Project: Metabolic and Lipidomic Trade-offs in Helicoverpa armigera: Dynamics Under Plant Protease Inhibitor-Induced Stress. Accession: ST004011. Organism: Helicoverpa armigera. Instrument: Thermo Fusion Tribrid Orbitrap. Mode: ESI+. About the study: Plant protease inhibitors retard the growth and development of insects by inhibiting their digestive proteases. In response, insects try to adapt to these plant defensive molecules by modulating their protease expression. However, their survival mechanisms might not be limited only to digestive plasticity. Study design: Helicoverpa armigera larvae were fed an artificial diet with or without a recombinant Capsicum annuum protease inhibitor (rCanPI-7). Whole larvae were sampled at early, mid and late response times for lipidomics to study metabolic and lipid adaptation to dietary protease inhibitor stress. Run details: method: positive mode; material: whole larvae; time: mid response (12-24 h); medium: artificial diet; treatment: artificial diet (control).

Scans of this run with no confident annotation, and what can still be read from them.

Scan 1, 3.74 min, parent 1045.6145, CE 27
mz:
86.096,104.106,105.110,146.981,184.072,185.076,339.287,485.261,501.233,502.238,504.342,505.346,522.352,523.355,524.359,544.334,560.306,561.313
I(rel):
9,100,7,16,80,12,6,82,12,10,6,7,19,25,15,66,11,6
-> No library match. Formula: undetermined. Low-mass fragments fit 104.106 C5H14NO+, 86.096 C5H12N+. Possible markers: 104.106 (choline). The spectrum may be mixed.

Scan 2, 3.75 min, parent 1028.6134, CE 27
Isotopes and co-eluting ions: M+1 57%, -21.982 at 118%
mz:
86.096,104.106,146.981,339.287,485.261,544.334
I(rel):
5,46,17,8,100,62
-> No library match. Formula: undetermined. Low-mass fragments fit 104.106 C5H14NO+, 86.096 C5H12N+. Possible markers: 104.106 (choline).

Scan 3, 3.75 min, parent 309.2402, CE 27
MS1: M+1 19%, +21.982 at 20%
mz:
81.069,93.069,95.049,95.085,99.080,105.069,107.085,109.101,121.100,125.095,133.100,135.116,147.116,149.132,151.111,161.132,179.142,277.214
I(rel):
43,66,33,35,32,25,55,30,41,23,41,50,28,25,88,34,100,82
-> Probably FA 18:3;O methyl ester, C19H32O3, as [M+H]+.
Peak assignments: 277.214 C18H29O2+ (loss of CH4O); 179.142 C12H19O+ (loss of C7H14O2); 161.132 C12H17+ (loss of C7H16O3); 151.111 C10H15O+ (loss of C9H18O2); 149.132 C11H17+ (loss of C8H16O3); 147.116 C11H15+ (loss of C8H18O3); 135.116 C10H15+ (loss of C9H18O3); 133.100 C10H13+ (loss of C9H20O3); 125.095 C8H13O+ (loss of C11H20O2); 121.100 C9H13+ (loss of C10H20O3); 109.101 C8H13+; 107.085 C8H11+; 105.069 C8H9+; 99.080 C6H11O+; 95.085 C7H11+; 95.049 C6H7O+; 93.069 C7H9+; 81.069 C6H9+

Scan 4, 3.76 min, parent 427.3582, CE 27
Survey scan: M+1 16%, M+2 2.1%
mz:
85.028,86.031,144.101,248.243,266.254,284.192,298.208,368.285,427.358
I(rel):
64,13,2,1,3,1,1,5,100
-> Best ion formula, uncertain: C25H48NO4+. What was isolated is the M+1 isotope of that ion.

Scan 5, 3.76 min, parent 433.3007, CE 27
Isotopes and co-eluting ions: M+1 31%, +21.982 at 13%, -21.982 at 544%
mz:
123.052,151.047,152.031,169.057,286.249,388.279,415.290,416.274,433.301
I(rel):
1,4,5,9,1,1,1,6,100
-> Probably FA 18:1 amide of glutamine, C23H42N2O4, as [M+Na]+.
Peak assignments: 433.301 precursor; 416.274 C23H39NNaO4+ (loss of NH3); 415.290 C23H40N2NaO3+ (loss of H2O); 388.279 C22H39NNaO3+ (loss of CH3NO); 286.249 C18H33NNa+ (loss of C5H9NO4); 169.057 C5H10N2NaO3+; 152.031 C5H7NNaO3+; 151.047 C5H8N2NaO2+; 123.052 C4H8N2NaO+

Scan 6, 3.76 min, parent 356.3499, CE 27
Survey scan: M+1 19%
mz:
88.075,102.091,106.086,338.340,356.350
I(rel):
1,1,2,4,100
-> [M+H]+ of C22H45NO2; a weak lead is n-oleyldiethanolamine, CCCCCCCCC=CCCCCCCCCN(CCO)CCO or something close to it.
Peak assignments: 356.350 precursor; 338.340 C22H44NO+ (loss of H2O); 106.086 C4H12NO2+; 102.091 C5H12NO+; 88.075 C4H10NO+
Chance of each structure: n-oleyldiethanolamine, CCCCCCCCC=CCCCCCCCCN(CCO)CCO as [M+H]+ 0.57; 16-cyclohexylhexadecanoic acid, O=C(O)CCCCCCCCCCCCCCCC1CCCCC1 as [M+NH4]+ 0.08; none of these 0.35

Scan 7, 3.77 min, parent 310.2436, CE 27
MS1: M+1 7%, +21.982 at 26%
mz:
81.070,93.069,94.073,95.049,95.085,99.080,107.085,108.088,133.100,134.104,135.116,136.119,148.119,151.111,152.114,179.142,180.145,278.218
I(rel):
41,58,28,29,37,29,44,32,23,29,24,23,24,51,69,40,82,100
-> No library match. Formula: undetermined. Low-mass fragments fit 107.085 C8H11+, 95.085 C7H11+, 93.069 C7H9+, 81.070 C6H9+.

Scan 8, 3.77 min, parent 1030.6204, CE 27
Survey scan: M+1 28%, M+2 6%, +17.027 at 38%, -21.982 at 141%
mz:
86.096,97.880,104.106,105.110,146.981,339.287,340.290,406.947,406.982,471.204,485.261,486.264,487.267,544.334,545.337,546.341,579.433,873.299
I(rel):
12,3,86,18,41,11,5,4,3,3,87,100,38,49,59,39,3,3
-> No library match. Formula: undetermined. Low-mass fragments fit 104.106 C5H14NO+, 86.096 C5H12N+. Possible markers: 104.106 (choline).

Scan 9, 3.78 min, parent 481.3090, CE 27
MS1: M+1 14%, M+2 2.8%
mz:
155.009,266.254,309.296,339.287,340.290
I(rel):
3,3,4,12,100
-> Best ion formula, uncertain: C23H47NO7P+. What was isolated is the M+1 isotope of that ion.

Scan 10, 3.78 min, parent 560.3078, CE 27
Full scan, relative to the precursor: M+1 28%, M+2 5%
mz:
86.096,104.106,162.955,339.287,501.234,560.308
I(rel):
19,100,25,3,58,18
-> Probably LPC 18:1, C26H52NO7P, as [M+K]+.
Peak assignments: 560.308 precursor; 501.234 C23H43KO7P+ (loss of C3H9N); 162.955 C2H5KO4P+; 104.106 C5H14NO+; 86.096 C5H12N+

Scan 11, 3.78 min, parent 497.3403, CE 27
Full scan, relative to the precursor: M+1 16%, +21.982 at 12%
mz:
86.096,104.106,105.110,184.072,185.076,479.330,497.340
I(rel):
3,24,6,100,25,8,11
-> Best ion formula, uncertain: C24H51NO7P+. Class: Glycerophospholipids. What was isolated is the M+1 isotope of that ion.

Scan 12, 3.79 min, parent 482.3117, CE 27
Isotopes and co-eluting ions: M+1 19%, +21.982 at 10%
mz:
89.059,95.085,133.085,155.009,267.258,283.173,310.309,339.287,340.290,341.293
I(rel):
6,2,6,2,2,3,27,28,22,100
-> Tentatively the lipid LPE 18:1 (C23H46NO7P, [M+H]+). What was isolated is the M+2 isotope of that ion.

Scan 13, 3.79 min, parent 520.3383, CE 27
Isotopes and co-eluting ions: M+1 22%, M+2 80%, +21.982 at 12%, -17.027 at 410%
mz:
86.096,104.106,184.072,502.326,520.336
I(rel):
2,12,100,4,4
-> Likely formula C26H50NO7P ([M+H]+, ion C26H51NO7P+). Class: Glycerophospholipids.
Peak assignments: 520.336 precursor; 184.072 C5H15NO4P+; 104.106 C5H14NO+

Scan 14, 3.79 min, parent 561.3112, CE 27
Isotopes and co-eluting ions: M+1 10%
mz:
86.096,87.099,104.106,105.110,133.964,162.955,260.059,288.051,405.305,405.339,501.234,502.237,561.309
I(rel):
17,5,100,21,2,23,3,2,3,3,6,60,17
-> Probably LPC 18:1, C26H52NO7P, as [M+K]+. What was isolated is the M+1 isotope of that ion.

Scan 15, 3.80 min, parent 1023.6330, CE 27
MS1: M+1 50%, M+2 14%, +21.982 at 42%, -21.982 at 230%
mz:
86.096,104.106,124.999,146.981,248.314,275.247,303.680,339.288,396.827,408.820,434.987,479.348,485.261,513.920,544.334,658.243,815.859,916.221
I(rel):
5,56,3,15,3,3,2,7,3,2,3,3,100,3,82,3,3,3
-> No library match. Formula: undetermined. Low-mass fragments fit 104.106 C5H14NO+, 86.096 C5H12N+. Possible markers: 104.106 (choline).

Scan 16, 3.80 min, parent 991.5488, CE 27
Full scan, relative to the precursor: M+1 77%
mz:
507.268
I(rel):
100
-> Best ion formula, uncertain: C58H80NaO12+. Another ion of the same compound would help confirm this.

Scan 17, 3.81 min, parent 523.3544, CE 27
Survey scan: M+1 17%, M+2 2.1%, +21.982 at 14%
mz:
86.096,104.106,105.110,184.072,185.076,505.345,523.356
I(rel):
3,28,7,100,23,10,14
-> Best ion formula, uncertain: C26H53NO7P+. What was isolated is the M+1 isotope of that ion.

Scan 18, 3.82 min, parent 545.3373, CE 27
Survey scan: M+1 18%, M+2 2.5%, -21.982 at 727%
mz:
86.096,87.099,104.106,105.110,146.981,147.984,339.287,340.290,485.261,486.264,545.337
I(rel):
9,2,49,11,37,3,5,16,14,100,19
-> Ion formula C26H52NNaO7P+; adduct and structure open. What was isolated is the M+1 isotope of that ion.

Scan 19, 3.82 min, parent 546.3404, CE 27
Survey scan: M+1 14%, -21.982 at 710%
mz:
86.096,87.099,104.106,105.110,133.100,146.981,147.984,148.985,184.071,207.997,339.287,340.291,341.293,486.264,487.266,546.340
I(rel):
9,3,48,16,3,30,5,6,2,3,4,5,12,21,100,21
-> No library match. Formula: undetermined. Mass differences fit C3H9N to 487.266. Low-mass fragments fit 104.106 C5H14NO+, 86.096 C5H12N+. Possible markers: 104.106 (choline).

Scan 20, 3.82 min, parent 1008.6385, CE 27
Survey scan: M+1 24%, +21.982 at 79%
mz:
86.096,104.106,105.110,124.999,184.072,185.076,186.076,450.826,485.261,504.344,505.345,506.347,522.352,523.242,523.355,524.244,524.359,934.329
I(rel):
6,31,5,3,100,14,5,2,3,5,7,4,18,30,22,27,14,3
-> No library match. Formula: undetermined. Low-mass fragments fit 104.106 C5H14NO+, 86.096 C5H12N+. Possible markers: 104.106 (choline).

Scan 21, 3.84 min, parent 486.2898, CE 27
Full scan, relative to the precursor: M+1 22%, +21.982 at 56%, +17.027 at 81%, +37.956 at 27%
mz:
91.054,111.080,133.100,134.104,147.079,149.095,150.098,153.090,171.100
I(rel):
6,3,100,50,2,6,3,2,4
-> [M+H]+ of C29H40O6; best candidate, uncertain: CCCc1ccc(C2OC(C(O)CO)C3OC(c4ccc(CCC)cc4)OC(CCC)C3O2)cc1. What was isolated is the M+1 isotope of that ion.

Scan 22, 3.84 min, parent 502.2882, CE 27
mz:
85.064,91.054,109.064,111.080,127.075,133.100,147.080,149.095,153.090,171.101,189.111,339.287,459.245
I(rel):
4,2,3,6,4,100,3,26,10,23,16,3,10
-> Likely formula C23H46NO7P ([M+Na]+, ion C23H46NNaO7P+). Class: Glycerophospholipids. This scan alone may not settle the call. The spectrum may be mixed.
Peak assignments: 459.245 C21H41NaO7P+ (loss of C2H5N); 189.111 C9H17O4+; 171.101 C9H15O3+; 153.090 C9H13O2+; 149.095 C10H13O+; 133.100 C10H13+; 111.080 C7H11O+

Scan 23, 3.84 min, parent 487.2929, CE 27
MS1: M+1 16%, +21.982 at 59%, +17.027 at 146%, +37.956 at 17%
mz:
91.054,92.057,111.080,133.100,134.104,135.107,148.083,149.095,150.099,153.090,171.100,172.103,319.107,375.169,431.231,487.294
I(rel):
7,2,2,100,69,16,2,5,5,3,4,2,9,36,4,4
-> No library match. Formula: undetermined. Low-mass fragments fit 133.100 C10H13+, 91.054 C7H7+.

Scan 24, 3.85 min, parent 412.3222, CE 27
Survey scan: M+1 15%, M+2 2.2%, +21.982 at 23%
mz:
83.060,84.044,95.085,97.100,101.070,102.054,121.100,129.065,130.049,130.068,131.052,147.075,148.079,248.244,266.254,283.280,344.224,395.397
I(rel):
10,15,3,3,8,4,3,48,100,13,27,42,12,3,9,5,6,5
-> Likely formula C23H42N2O4 ([M+H]+, ion C23H43N2O4+). What was isolated is the M+1 isotope of that ion.

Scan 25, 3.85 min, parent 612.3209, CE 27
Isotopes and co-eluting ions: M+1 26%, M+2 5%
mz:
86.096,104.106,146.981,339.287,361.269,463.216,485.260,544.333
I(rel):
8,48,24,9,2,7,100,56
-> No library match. Formula: undetermined. Low-mass fragments fit 104.106 C5H14NO+, 86.096 C5H12N+. Possible markers: 104.106 (choline).
